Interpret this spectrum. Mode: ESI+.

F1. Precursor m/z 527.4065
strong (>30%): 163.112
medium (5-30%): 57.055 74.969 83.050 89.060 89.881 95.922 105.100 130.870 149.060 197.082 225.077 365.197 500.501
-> Formula: undetermined. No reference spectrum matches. Retention time: 10.2 min.

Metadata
Organism or sample type: Mus musculus
MS platform: Q Exactive
Study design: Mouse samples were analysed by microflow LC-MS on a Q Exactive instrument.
Preparation in this study: Microflow LC on a Q Exactive.
Sample metadata: method: microflow LC, Q Exactive
Data set: 07192021 samples QE data
Repository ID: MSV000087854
